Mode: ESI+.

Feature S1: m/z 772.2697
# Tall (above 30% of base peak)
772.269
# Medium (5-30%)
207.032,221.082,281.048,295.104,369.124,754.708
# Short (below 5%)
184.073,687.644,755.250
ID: Likely siloxane background ion. (p = 0.95). It comes off at 9.0 min.

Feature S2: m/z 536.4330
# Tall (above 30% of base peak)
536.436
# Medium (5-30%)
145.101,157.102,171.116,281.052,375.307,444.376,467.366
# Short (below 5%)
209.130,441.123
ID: Low-mass fragments fit 157.102 C12H13+. It comes off at 9.3 min.

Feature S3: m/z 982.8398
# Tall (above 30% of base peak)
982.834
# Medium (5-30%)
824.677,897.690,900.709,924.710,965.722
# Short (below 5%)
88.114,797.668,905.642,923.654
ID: No confident match or formula. It comes off at 9.8 min.

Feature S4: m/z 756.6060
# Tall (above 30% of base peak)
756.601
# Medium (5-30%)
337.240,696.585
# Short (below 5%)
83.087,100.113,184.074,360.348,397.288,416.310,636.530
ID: Mass differences fit C2H4O2 to 696.585. Low-mass fragments fit 100.113 C6H14N+. It comes off at 9.2 min.

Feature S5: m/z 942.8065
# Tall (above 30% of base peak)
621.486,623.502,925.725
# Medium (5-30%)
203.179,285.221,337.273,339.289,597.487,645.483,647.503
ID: The ion is C57H109NNaO7+. Another ion of the same compound would help confirm this. It comes off at 9.7 min.

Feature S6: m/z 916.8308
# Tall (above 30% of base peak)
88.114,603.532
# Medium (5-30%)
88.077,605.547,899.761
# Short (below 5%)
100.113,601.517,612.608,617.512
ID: The ion is C58H110NO6+. It comes off at 10.1 min.

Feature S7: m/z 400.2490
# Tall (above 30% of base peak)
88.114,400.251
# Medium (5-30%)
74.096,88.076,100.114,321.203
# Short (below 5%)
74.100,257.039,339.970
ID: Low-mass fragments fit 88.076 C4H10NO+, 74.096 C4H12N+. It comes off at 9.0 min.

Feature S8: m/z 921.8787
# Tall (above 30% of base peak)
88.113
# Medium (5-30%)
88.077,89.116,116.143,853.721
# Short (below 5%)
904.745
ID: Low-mass fragments fit 116.143 C7H18N+, 88.113 C5H14N+, 88.077 C4H10NO+. It comes off at 10.3 min.

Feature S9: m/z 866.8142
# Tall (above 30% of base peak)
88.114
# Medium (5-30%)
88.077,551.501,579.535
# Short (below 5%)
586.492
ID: Best ion formula, uncertain: C54H108NO6+. It comes off at 10.2 min.

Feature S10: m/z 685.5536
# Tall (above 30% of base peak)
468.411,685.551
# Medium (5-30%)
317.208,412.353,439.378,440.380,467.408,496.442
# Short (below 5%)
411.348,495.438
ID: Best ion formula, uncertain: C45H74NaO3+. Another ion of the same compound would help confirm this. It comes off at 9.0 min.

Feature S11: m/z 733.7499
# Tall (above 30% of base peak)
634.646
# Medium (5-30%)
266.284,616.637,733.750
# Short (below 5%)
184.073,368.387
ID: Formula candidates: C48H97N2O2+, score 0.19. It comes off at 8.9 min.

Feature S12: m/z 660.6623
# Tall (above 30% of base peak)
642.634 [C44H82O2+•],660.662 [precursor]
# Medium (5-30%)
264.270 [C18H34N+],292.299 [C20H38N+],361.357
# Short (below 5%)
310.312,362.359,630.636
ID: Probably Cer 44:1;O2, C44H87NO3, as [M+H-H2O]+. (p = 0.75). It comes off at 9.2 min.

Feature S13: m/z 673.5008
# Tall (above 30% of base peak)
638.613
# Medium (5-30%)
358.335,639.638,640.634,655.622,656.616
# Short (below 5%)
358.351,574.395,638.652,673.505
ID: Likely inorganic or metal-containing ion. A better scan would help confirm this. (p = 0.73). It comes off at 9.2 min.

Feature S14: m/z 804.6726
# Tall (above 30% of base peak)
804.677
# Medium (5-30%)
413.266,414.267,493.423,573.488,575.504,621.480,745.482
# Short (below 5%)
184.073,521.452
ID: Unassigned. It comes off at 9.0 min.

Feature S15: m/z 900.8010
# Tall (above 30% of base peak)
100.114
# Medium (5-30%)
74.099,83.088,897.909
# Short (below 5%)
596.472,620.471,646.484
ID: Best ion formula, uncertain: C57H106NO6+. A better scan would help confirm this. It comes off at 9.9 min.

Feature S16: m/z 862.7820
# Tall (above 30% of base peak)
88.114,549.486 [C35H65O4+],575.501 [C37H67O4+],577.518 [C37H69O4+],603.534 [C39H71O4+]
# Medium (5-30%)
88.077,551.502 [C35H67O4+],589.480,845.712
# Short (below 5%)
563.471 [C35H63O5+]
ID: The ion is C54H104NO6+. Likely class: Glycerolipids. (p = 0.98). It comes off at 9.8 min.

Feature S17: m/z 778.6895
# Tall (above 30% of base peak)
778.687 [precursor]
# Medium (5-30%)
473.329,479.409 [C30H55O4+],481.424 [C30H57O4+],505.424 [C32H57O4+],519.437 [C33H59O4+],521.452,561.488 [C36H65O4+],577.516 [C37H69O4+],743.620
ID: The ion is C48H92NO6+. Likely class: Glycerolipids. (p = 1.00). It comes off at 9.7 min.

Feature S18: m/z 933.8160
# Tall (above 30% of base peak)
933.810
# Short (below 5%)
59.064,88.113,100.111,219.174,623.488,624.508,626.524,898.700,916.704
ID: Low-mass fragments fit 100.111 C6H14N+, 88.113 C5H14N+. It comes off at 9.3 min.

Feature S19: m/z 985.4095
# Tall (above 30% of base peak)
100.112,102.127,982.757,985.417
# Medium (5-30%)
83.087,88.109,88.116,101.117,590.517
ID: Low-mass fragments fit 102.127 C6H16N+, 100.112 C6H14N+. It comes off at 10.4 min.

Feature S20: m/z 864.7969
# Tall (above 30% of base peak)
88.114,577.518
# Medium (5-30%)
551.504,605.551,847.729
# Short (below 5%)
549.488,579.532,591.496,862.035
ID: The ion is C54H106NO6+. It comes off at 10.0 min.

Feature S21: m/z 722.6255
# Tall (above 30% of base peak)
722.627 [precursor]
# Medium (5-30%)
59.063,425.364 [C26H49O4+],449.361 [C28H49O4+],521.457 [C33H61O4+],549.487 [C35H65O4+],561.476 [C35H63NO4+•],607.558,623.653,646.639
ID: Best ion formula, uncertain: C44H84NO6+. A better scan would help confirm this. (p = 0.85). It comes off at 9.0 min.

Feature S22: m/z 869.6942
# Tall (above 30% of base peak)
869.699 [precursor]
# Medium (5-30%)
264.268,549.494,551.505 [C35H67O4+],575.503 [C37H67O4+],577.516 [C37H69O4+],587.593 [C39H80K+],613.605 [C41H82K+]
# Short (below 5%)
265.273,782.576
ID: The ion is C53H98KO6+. Likely class: Glycerolipids. Another ion of the same compound would help confirm this. (p = 0.93). It comes off at 10.3 min.

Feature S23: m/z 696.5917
# Tall (above 30% of base peak)
369.350 [C27H45+],696.593 [precursor]
# Medium (5-30%)
581.538
# Short (below 5%)
293.213 [C18H29O3+],311.221 [C18H31O4+],339.294,368.173,397.365 [C25H49O3+],661.609,679.569 [C45H75O4+ (NH3 lost)]
ID: Best ion formula, uncertain: C45H78NO4+. Likely class: Steroids and steroid derivatives. (p = 0.83). It comes off at 9.2 min.

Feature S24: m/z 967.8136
# Tall (above 30% of base peak)
967.814 [precursor]
# Medium (5-30%)
184.073 [C5H15NO4P+]
# Short (below 5%)
100.113 [C6H14N+],685.561 [C39H78N2O5P+],685.585,880.697,880.722 [C52H99NO7P+ (C5H13N lost)],907.612,907.704
ID: C57H112N2O7P+; most likely C57H111N2O7P as [M+H]+. No structure assigned. A better scan would help confirm this. (p = 0.73). It comes off at 9.1 min.

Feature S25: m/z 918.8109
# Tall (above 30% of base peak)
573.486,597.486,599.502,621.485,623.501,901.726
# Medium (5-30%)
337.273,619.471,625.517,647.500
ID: Best ion formula, uncertain: C57H108NO7+. It comes off at 9.8 min.

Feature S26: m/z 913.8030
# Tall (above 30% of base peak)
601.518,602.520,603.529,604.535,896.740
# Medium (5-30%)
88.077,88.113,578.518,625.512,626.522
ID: The ion is C58H106NO6+. What was isolated is the M+1 isotope of that ion. It comes off at 9.8 min.

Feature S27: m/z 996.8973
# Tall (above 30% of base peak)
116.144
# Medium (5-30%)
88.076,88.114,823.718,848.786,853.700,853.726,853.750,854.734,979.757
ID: Low-mass fragments fit 116.144 C7H18N+, 88.076 C4H10NO+. It comes off at 10.3 min.

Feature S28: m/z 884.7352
# Tall (above 30% of base peak)
575.502 [C37H67O4+],884.740 [precursor]
# Medium (5-30%)
573.486 [C37H65O4+],625.518 [C41H69O4+],867.702 [C55H95O7+ (NH3 lost)]
# Short (below 5%)
100.114,549.489 [C35H65O4+],571.466,577.519 [C37H69O4+],849.694 [C55H93O6+ (H2O + NH3 lost)]
ID: Best ion formula, uncertain: C55H98NO7+. It comes off at 9.5 min.

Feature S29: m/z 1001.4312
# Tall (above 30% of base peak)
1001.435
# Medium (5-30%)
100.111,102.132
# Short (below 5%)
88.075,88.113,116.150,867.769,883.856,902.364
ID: Low-mass fragments fit 88.113 C5H14N+, 88.075 C4H10NO+. It comes off at 10.4 min.

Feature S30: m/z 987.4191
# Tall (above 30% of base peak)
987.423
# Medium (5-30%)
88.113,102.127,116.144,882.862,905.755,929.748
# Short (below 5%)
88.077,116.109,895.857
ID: Low-mass fragments fit 116.144 C7H18N+, 102.127 C6H16N+, 88.113 C5H14N+. It comes off at 10.4 min.

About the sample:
Organism: Homo sapiens
Sample metadata: material: plasma; clinical group: healthy control; treatment: rest; method: reversed-phase LC-MS, positive mode, QTOF
Project: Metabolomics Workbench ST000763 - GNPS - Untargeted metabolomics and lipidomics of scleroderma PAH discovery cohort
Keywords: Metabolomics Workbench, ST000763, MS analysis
